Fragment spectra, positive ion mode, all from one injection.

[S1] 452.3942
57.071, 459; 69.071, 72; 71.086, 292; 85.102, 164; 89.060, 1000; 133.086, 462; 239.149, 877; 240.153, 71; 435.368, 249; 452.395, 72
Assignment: Assigned ions: 239.149 C10H23O6+, 57.071 C4H9+. [M+NH4]+ of C24H50O6; a weak lead is CCCCCCCCCCCCCCOCCOCCOCCOCCOCCO or something close to it. Confidence 0.54. Eluted at 13.0 min.
Candidates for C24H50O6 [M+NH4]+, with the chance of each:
CCCCCCCCCCCCCCOCCOCCOCCOCCOCCO, p=0.54
not listed, p=0.46

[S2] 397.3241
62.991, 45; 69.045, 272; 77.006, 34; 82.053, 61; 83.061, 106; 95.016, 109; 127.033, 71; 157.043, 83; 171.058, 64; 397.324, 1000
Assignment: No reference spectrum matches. No formula scored well. Low-mass fragments fit 83.061 C4H7N2+. Eluted at 13.3 min.

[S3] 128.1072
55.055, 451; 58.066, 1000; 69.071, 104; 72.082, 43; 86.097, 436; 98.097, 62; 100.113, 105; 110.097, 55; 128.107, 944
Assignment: Fragments: 86.097 C5H12N+, 58.066 C3H8N+, 55.055 C4H7+. C7H14NO+; most likely C7H13NO as [M+H]+. No structure assigned. Confidence 0.86. Eluted at 13.1 min.
Candidates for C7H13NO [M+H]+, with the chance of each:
azepane-1-carbaldehyde, O=CN1CCCCCC1, p=0.07
azocan-2-one, O=C1CCCCCCN1, p=0.03
not listed, p=0.90

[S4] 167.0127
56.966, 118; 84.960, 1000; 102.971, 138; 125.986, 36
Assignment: Reads as inorganic or metal-containing ion. Confidence 0.80. Eluted at 13.4 min.

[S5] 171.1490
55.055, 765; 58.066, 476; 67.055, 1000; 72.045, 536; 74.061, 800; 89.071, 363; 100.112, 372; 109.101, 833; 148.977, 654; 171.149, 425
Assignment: C9H19N2O+; most likely C9H18N2O as [M+H]+. No structure assigned. Confidence 0.82. Eluted at 13.5 min.

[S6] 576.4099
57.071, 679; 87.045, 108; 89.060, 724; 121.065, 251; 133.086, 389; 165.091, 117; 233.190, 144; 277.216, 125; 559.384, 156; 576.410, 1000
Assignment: Tentatively Anapoe-X-114, CC(C)(C)CC(C)(C)c1ccc(OCCOCCOCCOCCOCCOCCOCCOCCO)cc1 (C30H54O9, [M+NH4]+). Class: Benzene and substituted derivatives. Confidence 0.63. Eluted at 13.1 min.
Candidates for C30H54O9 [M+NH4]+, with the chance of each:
Anapoe-X-114, CC(C)(C)CC(C)(C)c1ccc(OCCOCCOCCOCCOCCOCCOCCOCCO)cc1, p=0.63
CCCCCCCCc1ccc(OCCOCCOCCOCCOCCOCCOCCOCCO)cc1, p=0.04
not listed, p=0.33

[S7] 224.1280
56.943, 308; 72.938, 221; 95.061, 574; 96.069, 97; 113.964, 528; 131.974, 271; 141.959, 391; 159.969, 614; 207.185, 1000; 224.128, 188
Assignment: Best ion formula, uncertain: C12H18NO3+. The call may need more than this one scan. Some main peaks are unassigned, so the spectrum may be mixed. Eluted at 13.5 min.

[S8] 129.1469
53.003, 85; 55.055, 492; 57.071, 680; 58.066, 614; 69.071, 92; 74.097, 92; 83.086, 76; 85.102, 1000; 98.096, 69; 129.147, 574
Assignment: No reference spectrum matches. No formula scored well. Eluted at 13.5 min.

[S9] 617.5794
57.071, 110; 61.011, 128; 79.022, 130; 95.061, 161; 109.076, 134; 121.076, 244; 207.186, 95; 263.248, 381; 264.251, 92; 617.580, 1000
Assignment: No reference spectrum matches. Candidate ion formulas, none certain: C40H77N2S+ (score 0.11, explains 52%). Low-mass fragments fit 121.076 C7H9N2+, 109.076 C6H9N2+, 95.061 C5H7N2+. Eluted at 12.9 min.

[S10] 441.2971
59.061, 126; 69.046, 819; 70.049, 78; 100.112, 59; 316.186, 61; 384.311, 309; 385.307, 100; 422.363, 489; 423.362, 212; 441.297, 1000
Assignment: The ion is C26H42NaO4+. This ion alone may not settle the call. Some main peaks are unassigned, so the spectrum may be mixed. Eluted at 13.0 min.

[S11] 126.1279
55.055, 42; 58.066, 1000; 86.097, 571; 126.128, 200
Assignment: Best ion formula, uncertain: C8H16N+. Confidence 0.68. Eluted at 13.2 min.

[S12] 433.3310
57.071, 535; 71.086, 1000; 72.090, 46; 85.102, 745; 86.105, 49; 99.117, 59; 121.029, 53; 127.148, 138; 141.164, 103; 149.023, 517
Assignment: C27H45O4+; most likely C27H44O4 as [M+H]+. No structure assigned. Confidence 0.90. Eluted at 12.9 min.
Candidates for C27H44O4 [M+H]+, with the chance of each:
CC(C)CCCCCCCOC(=O)c1ccccc1C(=O)OCCCCCCC(C)C, p=0.14
2-O-decyl 1-O-nonyl benzene-1,2-dicarboxylate, CCCCCCCCCCOC(=O)c1ccccc1C(=O)OCCCCCCCCC, p=0.09
not listed, p=0.77

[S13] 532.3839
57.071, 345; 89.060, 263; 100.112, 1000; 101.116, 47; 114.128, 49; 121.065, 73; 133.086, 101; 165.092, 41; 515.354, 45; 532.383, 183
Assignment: Best ion formula, uncertain: C28H54NO8+. Confidence 0.83. Eluted at 13.1 min.

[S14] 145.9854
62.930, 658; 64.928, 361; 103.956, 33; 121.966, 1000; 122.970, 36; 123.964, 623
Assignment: Reads as inorganic or metal-containing ion. Confidence 0.80. Eluted at 13.5 min.

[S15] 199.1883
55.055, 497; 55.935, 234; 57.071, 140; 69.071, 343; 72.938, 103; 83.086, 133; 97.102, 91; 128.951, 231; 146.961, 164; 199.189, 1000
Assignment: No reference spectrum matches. No formula scored well. Eluted at 13.8 min.

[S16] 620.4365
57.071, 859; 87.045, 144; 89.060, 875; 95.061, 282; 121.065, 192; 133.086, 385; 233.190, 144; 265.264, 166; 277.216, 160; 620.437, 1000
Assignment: [M+NH4]+ of C32H58O10; a weak lead is CCCCCCCCc1ccc(OCCOCCOCCOCCOCCOCCOCCOCCOCCO)cc1 or something close to it. Confidence 0.51. Eluted at 12.8 min.
Candidates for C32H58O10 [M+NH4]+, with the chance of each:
Igepal CA, CC(C)(C)CC(C)(C)c1ccc(OCCOCCOCCOCCOCCOCCOCCOCCOCCO)cc1, p=0.20
CCCCCCCCc1ccc(OCCOCCOCCOCCOCCOCCOCCOCCOCCO)cc1, p=0.16
not listed, p=0.64

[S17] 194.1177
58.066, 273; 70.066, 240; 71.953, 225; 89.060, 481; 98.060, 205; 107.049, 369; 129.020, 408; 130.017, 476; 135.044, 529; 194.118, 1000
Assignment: Best ion formula, uncertain: C11H16NO2+. Confidence 0.72. Eluted at 13.5 min.

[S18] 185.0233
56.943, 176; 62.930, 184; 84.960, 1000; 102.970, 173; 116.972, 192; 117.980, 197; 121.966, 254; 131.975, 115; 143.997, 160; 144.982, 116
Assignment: Reads as inorganic or metal-containing ion. A better scan would help confirm this. Confidence 0.78. Eluted at 13.6 min.

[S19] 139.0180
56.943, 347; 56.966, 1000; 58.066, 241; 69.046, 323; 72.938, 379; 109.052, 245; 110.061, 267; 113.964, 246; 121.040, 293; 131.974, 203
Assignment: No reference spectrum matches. No formula scored well. Eluted at 13.4 min.

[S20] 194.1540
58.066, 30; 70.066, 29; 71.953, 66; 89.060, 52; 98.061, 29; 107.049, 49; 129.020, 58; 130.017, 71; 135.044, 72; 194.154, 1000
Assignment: Best ion formula, uncertain: C12H20NO+. The call may need more than this one scan. Eluted at 13.4 min.

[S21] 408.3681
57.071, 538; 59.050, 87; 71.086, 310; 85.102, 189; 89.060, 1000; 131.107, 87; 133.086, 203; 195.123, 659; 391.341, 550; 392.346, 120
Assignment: [M+NH4]+ of C22H46O5; a weak lead is 2-[2-[2-(2-tetradecoxyethoxy)ethoxy]ethoxy]ethanol, CCCCCCCCCCCCCCOCCOCCOCCOCCO or something close to it. Confidence 0.68. Eluted at 13.1 min.
Candidates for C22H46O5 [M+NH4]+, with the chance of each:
2-[2-[2-(2-tetradecoxyethoxy)ethoxy]ethoxy]ethanol, CCCCCCCCCCCCCCOCCOCCOCCOCCO, p=0.68
not listed, p=0.32

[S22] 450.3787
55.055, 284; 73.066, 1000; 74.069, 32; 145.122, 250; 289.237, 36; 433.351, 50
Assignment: C24H52NO6+; most likely C24H48O6 as [M+NH4]+. No structure assigned. Confidence 0.83. Eluted at 12.7 min.
Candidates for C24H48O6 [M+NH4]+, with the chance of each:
1,6,11,16,21,26-hexaoxacyclotriacontane, C1CCOCCCCOCCCCOCCCCOCCCCOCCCCOC1, p=0.48
not listed, p=0.52

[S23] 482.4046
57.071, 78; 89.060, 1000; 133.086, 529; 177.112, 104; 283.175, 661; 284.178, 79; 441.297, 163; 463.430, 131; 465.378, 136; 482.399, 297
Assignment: Fragments: 283.175 C12H27O7+, 57.071 C4H9+. C25H56NO7+; most likely C25H52O7 as [M+NH4]+. No structure assigned. Confidence 0.89. Eluted at 12.7 min.
Candidates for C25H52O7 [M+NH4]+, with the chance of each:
CCCCCCCCCCCCCOCCOCCOCCOCCOCCOCCO, p=0.28
CCCCCCCCCCCC(C)OCCOCCOCCOCCOCCOCCO (in silico), p=0.06
not listed, p=0.66

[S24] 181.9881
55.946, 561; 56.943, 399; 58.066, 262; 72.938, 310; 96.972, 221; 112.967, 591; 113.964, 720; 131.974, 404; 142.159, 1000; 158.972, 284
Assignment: Reads as inorganic or metal-containing ion. Confidence 0.80. Eluted at 13.4 min.

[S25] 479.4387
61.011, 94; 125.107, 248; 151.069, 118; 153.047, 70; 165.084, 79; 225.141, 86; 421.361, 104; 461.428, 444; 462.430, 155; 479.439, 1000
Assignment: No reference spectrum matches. No formula scored well. Low-mass fragments fit 125.107 C7H13N2+. Eluted at 13.0 min.

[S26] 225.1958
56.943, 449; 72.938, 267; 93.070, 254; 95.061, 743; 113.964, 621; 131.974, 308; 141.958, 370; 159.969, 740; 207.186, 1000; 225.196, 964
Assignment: Fragments: 207.186 C13H23N2+, 95.061 C5H7N2+, 93.070 C7H9+. C13H25N2O+; most likely C13H24N2O as [M+H]+. No structure assigned. Eluted at 13.7 min.

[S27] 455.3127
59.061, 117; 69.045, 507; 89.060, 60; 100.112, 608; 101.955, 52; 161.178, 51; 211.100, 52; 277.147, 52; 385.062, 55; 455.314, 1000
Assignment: The ion is C27H44NaO4+. This ion alone may not settle the call. Some main peaks are unassigned, so the spectrum may be mixed. Eluted at 13.0 min.

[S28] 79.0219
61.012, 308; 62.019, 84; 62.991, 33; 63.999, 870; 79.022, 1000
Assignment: Best ion formula, uncertain: C2H7OS+. Confidence 0.90. Eluted at 13.7 min.
Candidates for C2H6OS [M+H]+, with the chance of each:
Dimethyl sulfoxide, C[S+](C)[O-], p=0.20
2-Mercaptoethanol, OCCS, p=0.04
not listed, p=0.76

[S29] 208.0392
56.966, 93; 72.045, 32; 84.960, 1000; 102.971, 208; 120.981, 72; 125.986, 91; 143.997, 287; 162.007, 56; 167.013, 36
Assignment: Reads as inorganic or metal-containing ion. Confidence 0.80. Eluted at 13.5 min.

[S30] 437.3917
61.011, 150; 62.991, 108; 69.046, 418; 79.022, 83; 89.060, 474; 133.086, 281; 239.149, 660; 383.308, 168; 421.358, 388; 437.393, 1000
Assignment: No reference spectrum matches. No formula scored well. Low-mass fragments fit 133.086 C6H13O3+, 89.060 C4H9O2+. Commonly read as 133.086 (polyethylene glycol unit), 89.060 (polyethylene glycol unit), though other structures fit. Eluted at 12.7 min.

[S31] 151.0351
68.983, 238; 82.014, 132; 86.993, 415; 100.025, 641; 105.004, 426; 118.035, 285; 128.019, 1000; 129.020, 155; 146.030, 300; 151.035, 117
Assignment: Likely magnesium adduct ion: MgC5H7N2O2+. Confidence 0.79. Eluted at 13.4 min.

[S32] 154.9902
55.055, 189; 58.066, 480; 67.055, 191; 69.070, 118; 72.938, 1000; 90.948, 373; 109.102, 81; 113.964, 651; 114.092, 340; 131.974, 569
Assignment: Likely iron adduct ion: FeC4H7N2O+. Confidence 0.93. Eluted at 13.8 min.

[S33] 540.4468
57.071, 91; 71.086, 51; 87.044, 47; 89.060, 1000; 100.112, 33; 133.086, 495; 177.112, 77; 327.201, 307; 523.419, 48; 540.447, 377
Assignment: [M+NH4]+ of C28H58O8; a weak lead is CCCCCCCCCCCCCCOCCOCCOCCOCCOCCOCCOCCO or something close to it. Confidence 0.61. Eluted at 13.0 min.
Candidates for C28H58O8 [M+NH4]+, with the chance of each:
CCCCCCCCCCCCCCOCCOCCOCCOCCOCCOCCOCCO, p=0.61
not listed, p=0.39

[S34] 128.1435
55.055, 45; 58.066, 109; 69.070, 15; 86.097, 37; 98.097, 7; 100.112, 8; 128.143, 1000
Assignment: C8H18N+; most likely C8H17N as [M+H]+. No structure assigned. Confidence 0.83. Eluted at 13.0 min.
Candidates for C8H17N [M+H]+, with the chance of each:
N-ethylhex-2-en-1-amine, CCCC=CCNCC, p=0.21
N-Ethyl-hexahydro-1H-azepine, CCN1CCCCCC1, p=0.05
N-Ethylcyclohexylamine, CCNC1CCCCC1, p=0.03
not listed, p=0.71

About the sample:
Study organism: Water
Sample: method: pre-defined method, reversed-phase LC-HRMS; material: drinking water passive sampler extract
